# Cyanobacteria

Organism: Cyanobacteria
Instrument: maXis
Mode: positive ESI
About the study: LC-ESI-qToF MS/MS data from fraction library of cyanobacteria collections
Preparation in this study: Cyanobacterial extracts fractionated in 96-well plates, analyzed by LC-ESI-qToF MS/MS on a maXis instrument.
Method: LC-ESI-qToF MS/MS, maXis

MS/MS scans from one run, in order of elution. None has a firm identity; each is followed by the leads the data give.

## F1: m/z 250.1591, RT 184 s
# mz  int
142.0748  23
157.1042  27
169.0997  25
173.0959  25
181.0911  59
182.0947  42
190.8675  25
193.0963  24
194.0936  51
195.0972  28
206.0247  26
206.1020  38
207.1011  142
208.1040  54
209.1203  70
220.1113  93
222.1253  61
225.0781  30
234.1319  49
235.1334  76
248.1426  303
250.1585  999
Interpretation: Best ion formula, uncertain: C18H20N+.

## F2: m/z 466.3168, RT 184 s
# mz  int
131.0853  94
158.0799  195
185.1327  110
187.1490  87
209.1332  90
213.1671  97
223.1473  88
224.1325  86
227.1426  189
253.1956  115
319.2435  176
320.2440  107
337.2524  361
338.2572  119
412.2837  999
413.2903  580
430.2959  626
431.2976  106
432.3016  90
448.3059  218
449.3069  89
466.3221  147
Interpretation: Tentatively glycocholic acid, CC(CCC(=O)NCC(=O)O)C1CCC2C3C(O)CC4CC(O)CCC4(C)C3CC(O)C12C (C26H43NO6, [M+H]+). Likely class: Steroids and steroid derivatives.
Annotated peaks: 131.0853 C10H11+; 158.0799 C7H12NO3+; 185.1327 C14H17+; 187.1490 C14H19+; 209.1332 C16H17+; 223.1473 C17H19+; 227.1426 C16H19O+; 253.1956 C19H25+; 319.2435 C24H31+ (loss of C2H13NO6); 320.2440 C16H34NO5+ (loss of C10H10O); 337.2524 C24H33O+ (loss of C2H11NO5); 412.2837 C26H38NO3+ (loss of 3 H2O); 413.2903 C23H41O6+ (loss of C3H3N); 430.2959 C26H40NO4+ (loss of 2 H2O); 448.3059 C26H42NO5+ (loss of H2O)
Candidates for C26H43NO6 [M+H]+, with the chance of each: glycocholic acid, CC(CCC(=O)NCC(=O)O)C1CCC2C3C(O)CC4CC(O)CCC4(C)C3CC(O)C12C (67%); CC(CCC(=O)NCC(=O)O)C1CCC2C3(O)CCC4CC(O)CCC4(C)C3CC(O)C12C (4%); not listed (29%)

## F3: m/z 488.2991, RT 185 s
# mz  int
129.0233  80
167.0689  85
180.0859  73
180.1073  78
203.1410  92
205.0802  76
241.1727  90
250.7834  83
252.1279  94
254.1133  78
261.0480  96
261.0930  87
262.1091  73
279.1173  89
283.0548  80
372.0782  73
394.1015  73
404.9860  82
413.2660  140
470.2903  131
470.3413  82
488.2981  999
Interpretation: Best ion formula, uncertain: C26H43NNaO6+. This scan alone may not settle the call.

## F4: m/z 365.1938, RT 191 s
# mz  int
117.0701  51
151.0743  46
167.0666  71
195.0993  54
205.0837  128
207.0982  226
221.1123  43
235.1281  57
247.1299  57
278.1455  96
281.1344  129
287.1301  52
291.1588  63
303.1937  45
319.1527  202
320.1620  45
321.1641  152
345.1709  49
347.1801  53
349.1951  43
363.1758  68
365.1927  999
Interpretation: Best ion formula, uncertain: C18H30NaO6+. This scan alone may not settle the call.
Annotated peaks: 117.0701 C9H9+; 167.0666 C7H12NaO3+ (loss of C11H18O3); 205.0837 C10H14NaO3+ (loss of C8H16O3); 207.0982 C10H16NaO3+ (loss of C8H14O3); 221.1123 C11H18NaO3+ (loss of C7H12O3); 235.1281 C12H20NaO3+ (loss of C6H10O3); 281.1344 C13H22NaO5+ (loss of C5H8O); 303.1937 C17H28NaO3+ (loss of CH2O3); 319.1527 C16H24NaO5+ (loss of C2H6O); 321.1641 C16H26NaO5+ (loss of C2H4O); 347.1801 C18H28NaO5+ (loss of H2O); 365.1927 C18H30NaO6+ (precursor)

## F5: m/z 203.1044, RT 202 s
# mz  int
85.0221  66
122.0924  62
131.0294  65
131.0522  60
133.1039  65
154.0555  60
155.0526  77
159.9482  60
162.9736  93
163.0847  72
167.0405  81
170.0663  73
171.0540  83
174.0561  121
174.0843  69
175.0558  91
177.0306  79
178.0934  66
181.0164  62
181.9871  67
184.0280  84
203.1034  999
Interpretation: Best ion formula, uncertain: C11H16NaO2+. This ion alone may not settle the call.

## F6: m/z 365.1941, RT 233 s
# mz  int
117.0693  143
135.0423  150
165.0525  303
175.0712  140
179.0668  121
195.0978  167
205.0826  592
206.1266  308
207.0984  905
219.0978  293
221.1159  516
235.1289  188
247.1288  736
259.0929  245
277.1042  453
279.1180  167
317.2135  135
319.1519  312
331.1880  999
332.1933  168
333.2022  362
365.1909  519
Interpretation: C18H30NaO6+; most likely C18H30O6 as [M+Na]+. No structure assigned. This scan alone may not settle the call.
Annotated peaks: 117.0693 C9H9+; 165.0525 C7H10NaO3+; 175.0712 C9H12NaO2+ (loss of C9H18O4); 179.0668 C8H12NaO3+ (loss of C10H18O3); 195.0978 C9H16NaO3+ (loss of C9H14O3); 205.0826 C10H14NaO3+ (loss of C8H16O3); 207.0984 C10H16NaO3+ (loss of C8H14O3); 219.0978 C11H16NaO3+ (loss of C7H14O3); 235.1289 C12H20NaO3+ (loss of C6H10O3); 247.1288 C13H20NaO3+ (loss of C5H10O3); 277.1042 C13H18NaO5+ (loss of C5H12O); 279.1180 C13H20NaO5+ (loss of C5H10O); 319.1519 C16H24NaO5+ (loss of C2H6O); 365.1909 C18H30NaO6+ (precursor)

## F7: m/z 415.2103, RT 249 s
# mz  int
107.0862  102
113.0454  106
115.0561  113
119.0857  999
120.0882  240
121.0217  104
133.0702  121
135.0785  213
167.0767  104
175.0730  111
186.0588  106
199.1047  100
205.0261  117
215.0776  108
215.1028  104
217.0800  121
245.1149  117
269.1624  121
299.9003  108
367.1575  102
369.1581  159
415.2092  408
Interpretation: Best ion formula, uncertain: C24H31O6+.

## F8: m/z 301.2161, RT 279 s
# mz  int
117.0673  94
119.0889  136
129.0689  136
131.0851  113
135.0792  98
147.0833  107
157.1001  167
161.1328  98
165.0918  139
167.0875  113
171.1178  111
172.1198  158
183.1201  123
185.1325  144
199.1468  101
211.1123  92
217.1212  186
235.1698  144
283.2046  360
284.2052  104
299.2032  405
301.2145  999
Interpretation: The ion is C20H29O2+.

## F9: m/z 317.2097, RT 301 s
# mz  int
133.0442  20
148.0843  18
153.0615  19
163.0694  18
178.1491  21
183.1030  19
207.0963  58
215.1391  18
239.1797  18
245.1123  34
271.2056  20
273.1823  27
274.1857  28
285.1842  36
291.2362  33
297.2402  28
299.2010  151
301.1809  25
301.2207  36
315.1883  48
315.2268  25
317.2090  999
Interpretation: Best ion formula, uncertain: C20H29O3+.

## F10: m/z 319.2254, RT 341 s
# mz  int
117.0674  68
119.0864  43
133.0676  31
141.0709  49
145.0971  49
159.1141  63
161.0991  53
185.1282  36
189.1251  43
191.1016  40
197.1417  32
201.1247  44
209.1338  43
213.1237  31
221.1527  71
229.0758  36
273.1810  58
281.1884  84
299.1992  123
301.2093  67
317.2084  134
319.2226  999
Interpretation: Best ion formula, uncertain: C20H31O3+. This scan alone may not settle the call.

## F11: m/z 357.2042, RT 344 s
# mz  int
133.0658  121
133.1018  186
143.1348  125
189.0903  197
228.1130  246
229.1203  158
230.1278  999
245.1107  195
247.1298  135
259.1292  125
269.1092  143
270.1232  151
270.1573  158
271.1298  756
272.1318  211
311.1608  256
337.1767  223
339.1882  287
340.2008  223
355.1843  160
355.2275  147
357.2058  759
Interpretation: C20H30NaO4+; most likely C20H30O4 as [M+Na]+. No structure assigned. This scan alone may not settle the call.
Annotated peaks: 133.0658 C9H9O+; 133.1018 C10H13+; 259.1292 C14H20NaO3+ (loss of C6H10O); 311.1608 C18H24NaO3+ (loss of C2H6O); 357.2058 C20H30NaO4+ (precursor)

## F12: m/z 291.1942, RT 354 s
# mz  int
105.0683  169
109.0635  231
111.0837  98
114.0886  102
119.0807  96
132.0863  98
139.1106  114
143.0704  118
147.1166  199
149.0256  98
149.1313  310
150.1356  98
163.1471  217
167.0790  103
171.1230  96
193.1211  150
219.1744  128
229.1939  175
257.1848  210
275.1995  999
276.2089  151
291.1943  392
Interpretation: Best ion formula, uncertain: C18H27O3+.
Annotated peaks: 105.0683 C8H9+ (loss of C10H18O3); 109.0635 C7H9O+ (loss of C11H18O2); 139.1106 C9H15O+ (loss of C9H12O2); 143.0704 C7H11O3+ (loss of C11H16); 147.1166 C11H15+ (loss of C7H12O3); 149.1313 C11H17+ (loss of C7H10O3); 163.1471 C12H19+ (loss of C6H8O3); 193.1211 C12H17O2+ (loss of C6H10O); 219.1744 C15H23O+ (loss of C3H4O2); 229.1939 C17H25+ (loss of CH2O3); 291.1943 C18H27O3+ (precursor)
Candidates for C18H26O3 [M+H]+, with the chance of each: Inocoterone acetate, CCC1=C2CCC3(C)C(OC(C)=O)CCC3C2CCC1=O (10%); not listed (90%)

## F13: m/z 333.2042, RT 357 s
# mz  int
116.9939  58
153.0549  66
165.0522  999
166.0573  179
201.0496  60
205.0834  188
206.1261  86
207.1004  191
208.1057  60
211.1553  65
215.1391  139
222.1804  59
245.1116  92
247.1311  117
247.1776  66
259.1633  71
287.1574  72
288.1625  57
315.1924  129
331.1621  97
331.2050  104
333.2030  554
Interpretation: C18H30NaO4+; most likely C18H30O4 as [M+Na]+. No structure assigned. This scan alone may not settle the call.
Annotated peaks: 153.0549 C8H9O3+ (loss of C10H21NaO); 165.0522 C7H10NaO3+ (loss of C11H20O); 205.0834 C10H14NaO3+ (loss of C8H16O); 215.1391 C13H20NaO+ (loss of C5H10O3); 315.1924 C18H28NaO3+ (loss of H2O); 333.2030 C18H30NaO4+ (precursor)

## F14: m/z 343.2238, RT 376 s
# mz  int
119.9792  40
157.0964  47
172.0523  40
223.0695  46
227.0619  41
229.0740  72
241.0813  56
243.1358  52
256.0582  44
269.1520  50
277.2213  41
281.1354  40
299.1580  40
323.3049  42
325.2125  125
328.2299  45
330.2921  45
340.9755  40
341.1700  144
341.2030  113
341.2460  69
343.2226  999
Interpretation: Best ion formula, uncertain: C20H32NaO3+. This ion alone may not settle the call.

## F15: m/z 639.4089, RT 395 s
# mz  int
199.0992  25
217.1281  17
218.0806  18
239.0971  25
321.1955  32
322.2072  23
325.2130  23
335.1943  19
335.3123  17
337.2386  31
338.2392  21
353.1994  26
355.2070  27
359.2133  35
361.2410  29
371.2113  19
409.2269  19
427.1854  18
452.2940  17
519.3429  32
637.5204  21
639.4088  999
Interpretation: Best ion formula, uncertain: C33H60NaO10+. This ion alone may not settle the call.
Annotated peaks: 353.1994 C19H29O6+; 355.2070 C17H32NaO6+; 639.4088 C33H60NaO10+ (precursor)

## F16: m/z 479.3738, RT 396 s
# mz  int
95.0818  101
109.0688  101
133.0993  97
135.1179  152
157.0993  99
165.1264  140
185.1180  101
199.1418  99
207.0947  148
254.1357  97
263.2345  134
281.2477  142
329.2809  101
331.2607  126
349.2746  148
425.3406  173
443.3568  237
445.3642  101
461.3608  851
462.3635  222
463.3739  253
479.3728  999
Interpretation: Best ion formula, uncertain: C29H51O5+.
Annotated peaks: 133.0993 C10H13+; 135.1179 C10H15+; 157.0993 C12H13+; 165.1264 C11H17O+; 185.1180 C10H17O3+; 263.2345 C18H31O+; 281.2477 C18H33O2+ (loss of C11H18O3); 329.2809 C23H37O+ (loss of C6H14O4); 331.2607 C22H35O2+ (loss of C7H16O3); 349.2746 C22H37O3+ (loss of C7H14O2); 425.3406 C29H45O2+ (loss of 3 H2O); 443.3568 C29H47O3+ (loss of 2 H2O); 461.3608 C29H49O4+ (loss of H2O); 479.3728 C29H51O5+ (precursor)
Candidates for C29H50O5 [M+H]+, with the chance of each: Homocastasterone, CCC(C(C)C)C(O)C(O)C(C)C1CCC2C3CC(=O)C4CC(O)C(O)CC4(C)C3CCC12C (18%); CCC(C(C)C)C(O)C(O)C(C)C1CCC2C3CC(=O)C4(O)CC(O)CCC4(C)C3CCC12C (13%); CC(C)C(C)C(O)C(O)C(C)C1CCC2C3CCC(=O)C4CC(O)C(O)CC4(C)C3CCC12C (8%); CC(C)C(C)C(O)C(O)C(C)C1CCC2C3CC(=O)CC4CC(O)C(O)CC4(C)C3CCC12C (5%); not listed (56%)

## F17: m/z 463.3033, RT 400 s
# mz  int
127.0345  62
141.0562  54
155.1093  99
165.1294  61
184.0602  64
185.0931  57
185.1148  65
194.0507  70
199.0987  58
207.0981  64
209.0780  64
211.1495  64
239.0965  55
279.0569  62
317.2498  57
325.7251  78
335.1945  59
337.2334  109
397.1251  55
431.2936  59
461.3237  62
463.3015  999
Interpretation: Best ion formula, uncertain: C25H44NaO6+. This ion alone may not settle the call.

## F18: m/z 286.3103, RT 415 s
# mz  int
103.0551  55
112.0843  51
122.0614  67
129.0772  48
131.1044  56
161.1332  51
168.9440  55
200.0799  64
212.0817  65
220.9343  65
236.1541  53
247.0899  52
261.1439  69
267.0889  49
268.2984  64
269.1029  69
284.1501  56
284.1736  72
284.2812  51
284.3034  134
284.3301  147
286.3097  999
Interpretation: The ion is C18H40NO+. This scan alone may not settle the call.

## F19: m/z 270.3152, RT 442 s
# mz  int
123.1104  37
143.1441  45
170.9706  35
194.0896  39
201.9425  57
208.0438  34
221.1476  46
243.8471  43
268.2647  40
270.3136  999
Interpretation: Best ion formula, uncertain: C18H40N+.

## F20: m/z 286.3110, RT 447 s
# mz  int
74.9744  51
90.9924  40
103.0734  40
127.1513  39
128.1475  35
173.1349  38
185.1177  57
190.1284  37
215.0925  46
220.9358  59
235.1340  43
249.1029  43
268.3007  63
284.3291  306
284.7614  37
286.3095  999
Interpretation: Best ion formula, uncertain: C18H40NO+. This scan alone may not settle the call.

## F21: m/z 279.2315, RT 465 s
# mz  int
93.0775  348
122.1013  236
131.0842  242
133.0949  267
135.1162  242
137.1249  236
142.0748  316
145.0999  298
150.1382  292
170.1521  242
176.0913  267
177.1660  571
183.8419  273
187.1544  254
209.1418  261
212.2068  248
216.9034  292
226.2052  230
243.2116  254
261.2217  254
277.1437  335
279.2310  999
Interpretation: The ion is C18H31O2+. This scan alone may not settle the call. Much of the strong signal is not assigned to this ion.

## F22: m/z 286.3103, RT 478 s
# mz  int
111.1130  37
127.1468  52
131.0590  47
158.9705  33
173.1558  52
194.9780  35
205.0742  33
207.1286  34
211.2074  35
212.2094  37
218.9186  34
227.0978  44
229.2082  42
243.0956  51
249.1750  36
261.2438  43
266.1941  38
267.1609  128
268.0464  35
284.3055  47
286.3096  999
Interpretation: Best ion formula, uncertain: C18H40NO+. This scan alone may not settle the call.
